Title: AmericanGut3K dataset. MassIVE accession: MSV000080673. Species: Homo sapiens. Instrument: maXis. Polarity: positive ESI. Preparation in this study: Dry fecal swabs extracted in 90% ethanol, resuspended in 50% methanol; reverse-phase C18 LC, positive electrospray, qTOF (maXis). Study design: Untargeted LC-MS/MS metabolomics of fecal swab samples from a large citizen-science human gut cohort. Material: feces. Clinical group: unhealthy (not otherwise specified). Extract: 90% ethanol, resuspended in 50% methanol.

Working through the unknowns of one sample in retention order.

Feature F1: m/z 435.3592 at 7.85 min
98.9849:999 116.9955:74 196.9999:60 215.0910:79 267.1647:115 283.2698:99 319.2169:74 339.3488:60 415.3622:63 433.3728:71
Tentatively Tris(2-ethylhexyl)phosphate, CCCCC(CC)COP(=O)(OCC(CC)CCCC)OCC(CC)CCCC or a related isomer (C24H51O4P, [M+H]+). Class: Organic phosphoric acids and derivatives.
Structure candidates for C24H51O4P [M+H]+, most likely first: Tris(2-ethylhexyl)phosphate, CCCCC(CC)COP(=O)(OCC(CC)CCCC)OCC(CC)CCCC 33%; didodecyl hydrogen phosphate, CCCCCCCCCCCCOP(=O)(O)OCCCCCCCCCCCC 6%; trioctyl phosphate, CCCCCCCCOP(=O)(OCCCCCCCC)OCCCCCCCC 4%; not listed 57%
Assigned peaks: 98.9849 = H4O4P+

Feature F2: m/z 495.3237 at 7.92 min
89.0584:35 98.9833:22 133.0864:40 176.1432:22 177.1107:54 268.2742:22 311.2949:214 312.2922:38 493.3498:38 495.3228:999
By mass alone: 133.0864 C6H13O3+. Often a marker: 133.0864 (polyethylene glycol unit); isomers are possible.

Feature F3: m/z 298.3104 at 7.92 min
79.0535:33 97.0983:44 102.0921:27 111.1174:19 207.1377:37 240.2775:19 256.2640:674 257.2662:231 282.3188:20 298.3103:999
Tentatively N-ethylheptadecanamide, CCCCCCCCCCCCCCCCC(=O)NCC or a related isomer (C19H39NO, [M+H]+). Class: Fatty Acyls. A better scan would help confirm this.
Assigned peaks: 298.3103 = C19H40NO+ precursor; 256.2640 = C16H34NO+ loss of C3H6; 102.0921 = C5H12NO+ loss of C14H28; 79.0535 = C6H7+

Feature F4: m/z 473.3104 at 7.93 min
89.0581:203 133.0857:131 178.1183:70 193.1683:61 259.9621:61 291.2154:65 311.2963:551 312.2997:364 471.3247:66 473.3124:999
Ion formula probably C25H45O8+. A better scan would help confirm this.

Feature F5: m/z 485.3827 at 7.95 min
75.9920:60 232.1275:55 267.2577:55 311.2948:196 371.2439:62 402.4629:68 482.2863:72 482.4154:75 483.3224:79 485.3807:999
Ion formula probably C28H53O6+. A better scan would help confirm this.

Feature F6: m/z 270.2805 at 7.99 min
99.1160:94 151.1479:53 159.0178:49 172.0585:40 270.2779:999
Composition C17H36NO+; not identified further. A better scan would help confirm this.

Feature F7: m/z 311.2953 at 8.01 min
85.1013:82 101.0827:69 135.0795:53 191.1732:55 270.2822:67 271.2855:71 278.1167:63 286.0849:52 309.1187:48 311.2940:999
Ion formula probably C20H39O2+.

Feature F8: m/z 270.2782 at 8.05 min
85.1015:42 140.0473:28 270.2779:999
Composition C17H36NO+; not identified further. A better scan would help confirm this.
Assigned peaks: 270.2779 = C17H36NO+ precursor; 85.1015 = C6H13+ loss of C11H23NO

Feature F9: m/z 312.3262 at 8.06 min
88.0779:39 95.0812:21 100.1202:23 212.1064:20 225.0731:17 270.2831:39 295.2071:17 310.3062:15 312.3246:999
Composition C20H42NO+; not identified further. A better scan would help confirm this.

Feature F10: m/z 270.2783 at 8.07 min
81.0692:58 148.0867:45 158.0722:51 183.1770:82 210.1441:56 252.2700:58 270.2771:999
Composition C17H36NO+; not identified further. A better scan would help confirm this.

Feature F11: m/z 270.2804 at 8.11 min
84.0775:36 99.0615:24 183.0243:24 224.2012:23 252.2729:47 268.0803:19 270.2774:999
Composition C17H36NO+; not identified further. A better scan would help confirm this.

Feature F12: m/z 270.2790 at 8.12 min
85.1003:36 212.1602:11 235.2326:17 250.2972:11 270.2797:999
Composition C17H36NO+; not identified further.

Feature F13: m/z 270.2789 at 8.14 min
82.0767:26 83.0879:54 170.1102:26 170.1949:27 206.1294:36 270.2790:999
Composition C17H36NO+; not identified further. A better scan would help confirm this.

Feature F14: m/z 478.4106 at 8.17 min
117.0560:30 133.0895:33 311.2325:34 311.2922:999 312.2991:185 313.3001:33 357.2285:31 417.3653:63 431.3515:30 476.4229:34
Composition C26H56NO6+; not identified further. Much of the strong signal is not assigned to this ion.

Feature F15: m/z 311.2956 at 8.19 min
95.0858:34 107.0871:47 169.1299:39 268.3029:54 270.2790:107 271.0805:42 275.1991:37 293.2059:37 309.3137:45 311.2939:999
Composition C20H39O2+; not identified further. A better scan would help confirm this.

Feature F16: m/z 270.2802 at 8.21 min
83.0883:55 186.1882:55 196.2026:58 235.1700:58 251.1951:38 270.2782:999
Composition C17H36NO+; not identified further. A better scan would help confirm this.

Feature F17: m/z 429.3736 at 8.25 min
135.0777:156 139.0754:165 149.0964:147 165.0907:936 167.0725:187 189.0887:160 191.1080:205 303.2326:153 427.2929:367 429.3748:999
By mass alone: 149.0964 C10H13O+.

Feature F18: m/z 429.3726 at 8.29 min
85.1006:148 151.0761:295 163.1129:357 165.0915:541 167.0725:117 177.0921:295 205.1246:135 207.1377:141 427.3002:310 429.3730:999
Ion formula probably C29H49O2+.

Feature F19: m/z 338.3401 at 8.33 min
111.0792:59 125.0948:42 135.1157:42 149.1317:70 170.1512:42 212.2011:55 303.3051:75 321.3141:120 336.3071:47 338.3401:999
Composition C22H44NO+; not identified further. A better scan would help confirm this.

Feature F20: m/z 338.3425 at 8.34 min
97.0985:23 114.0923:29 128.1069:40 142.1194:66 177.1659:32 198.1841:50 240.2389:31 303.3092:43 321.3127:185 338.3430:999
Composition C22H44NO+; not identified further.

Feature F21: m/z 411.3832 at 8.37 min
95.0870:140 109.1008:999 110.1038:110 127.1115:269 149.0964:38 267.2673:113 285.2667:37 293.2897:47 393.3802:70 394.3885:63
Composition C26H51O3+; not identified further. A better scan would help confirm this.
Structure candidates for C26H50O3 [M+H]+, most likely first: 4-(oxolan-2-yl)butan-2-yl octadecanoate, CCCCCCCCCCCCCCCCCC(=O)OC(C)CCC1CCCO1 9%; 6-(oxiran-2-yl)hexyl octadecanoate, CCCCCCCCCCCCCCCCCC(=O)OCCCCCCC1CO1 3%; not listed 88%
Assigned peaks: 267.2673 = C18H35O+ loss of C8H16O2; 127.1115 = C8H15O+; 109.1008 = C8H13+

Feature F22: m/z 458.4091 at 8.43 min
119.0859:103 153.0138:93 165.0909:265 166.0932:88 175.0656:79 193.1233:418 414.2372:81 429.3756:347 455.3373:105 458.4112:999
By mass alone: 119.0859 C9H11+.

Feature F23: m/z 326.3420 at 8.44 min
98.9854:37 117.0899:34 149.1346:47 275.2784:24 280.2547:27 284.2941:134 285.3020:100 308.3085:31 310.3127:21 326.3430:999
Ion formula probably C21H44NO+.

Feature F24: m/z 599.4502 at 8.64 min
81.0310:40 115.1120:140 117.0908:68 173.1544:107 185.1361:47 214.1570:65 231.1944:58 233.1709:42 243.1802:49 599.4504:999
Ion formula probably C32H64NaO8+. A better scan would help confirm this.

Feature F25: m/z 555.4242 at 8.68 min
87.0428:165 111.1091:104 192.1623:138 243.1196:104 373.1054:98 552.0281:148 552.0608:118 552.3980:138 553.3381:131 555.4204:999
Composition C30H60NaO7+; not identified further. A better scan would help confirm this.

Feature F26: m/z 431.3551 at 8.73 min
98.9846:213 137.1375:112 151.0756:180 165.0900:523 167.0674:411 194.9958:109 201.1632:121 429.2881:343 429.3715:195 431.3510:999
By mass alone: 151.0756 C9H11O2+.

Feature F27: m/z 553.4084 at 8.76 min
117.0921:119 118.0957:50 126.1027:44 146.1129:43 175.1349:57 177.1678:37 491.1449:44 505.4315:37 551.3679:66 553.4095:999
Ion formula probably C30H58NaO7+. Another ion of the same compound would help confirm this.

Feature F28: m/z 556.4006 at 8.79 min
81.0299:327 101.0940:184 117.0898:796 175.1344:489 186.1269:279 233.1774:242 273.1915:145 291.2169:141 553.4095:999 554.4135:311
Ion formula probably C34H54NO5+. A better scan would help confirm this.
Assigned peaks: 291.2169 = C15H31O5+; 233.1774 = C15H23NO+•; 186.1269 = C13H16N+; 175.1344 = C12H17N+•; 117.0898 = C6H13O2+

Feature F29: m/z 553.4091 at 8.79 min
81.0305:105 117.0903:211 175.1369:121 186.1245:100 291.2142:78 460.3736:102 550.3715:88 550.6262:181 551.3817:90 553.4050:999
Composition C30H58NaO7+; not identified further. Another ion of the same compound would help confirm this.

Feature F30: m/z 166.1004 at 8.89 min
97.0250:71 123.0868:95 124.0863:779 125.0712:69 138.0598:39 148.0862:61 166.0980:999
C8H12N3O+; most likely C8H11N3O as [M+H]+. No structure assigned.
Structure candidates for C8H11N3O [M+H]+, most likely first: CC(=O)Nc1ccc(C)c(N)n1 (in silico) 5%; CC(=O)Nc1nc(N)ccc1C (in silico) 5%; not listed 90%
Assigned peaks: 166.0980 = C8H12N3O+ precursor; 148.0862 = C8H10N3+ loss of H2O; 125.0712 = C6H9N2O+ loss of C2H3N; 124.0863 = C6H10N3+ loss of C2H2O

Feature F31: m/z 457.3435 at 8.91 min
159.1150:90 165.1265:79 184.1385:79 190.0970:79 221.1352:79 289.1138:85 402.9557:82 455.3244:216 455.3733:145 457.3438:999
Ion formula probably C28H45N2O3+. A better scan would help confirm this.

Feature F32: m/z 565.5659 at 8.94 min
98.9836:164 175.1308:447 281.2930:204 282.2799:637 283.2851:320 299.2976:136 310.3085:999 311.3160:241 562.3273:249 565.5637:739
Ion formula probably C36H73N2O2+.
Structure candidates for C36H72N2O2 [M+H]+, most likely first: N-[2-(hexadecanoylamino)ethyl]octadecanamide, CCCCCCCCCCCCCCCCCC(=O)NCCNC(=O)CCCCCCCCCCCCCCC 21%; N-[4-(hexadecanoylamino)butyl]hexadecanamide, CCCCCCCCCCCCCCCC(=O)NCCCCNC(=O)CCCCCCCCCCCCCCC 5%; not listed 74%
Assigned peaks: 565.5637 = C36H73N2O2+ precursor; 310.3085 = C20H40NO+; 282.2799 = C18H36NO+

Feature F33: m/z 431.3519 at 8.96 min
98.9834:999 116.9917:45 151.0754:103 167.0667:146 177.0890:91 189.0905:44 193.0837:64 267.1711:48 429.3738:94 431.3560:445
Ion formula probably C28H47O3+. A better scan would help confirm this. Much of the strong signal is not assigned to this ion.

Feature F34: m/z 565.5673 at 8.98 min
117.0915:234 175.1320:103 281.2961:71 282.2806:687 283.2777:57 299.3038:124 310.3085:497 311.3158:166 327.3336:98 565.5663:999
Ion formula probably C36H73N2O2+. A better scan would help confirm this.
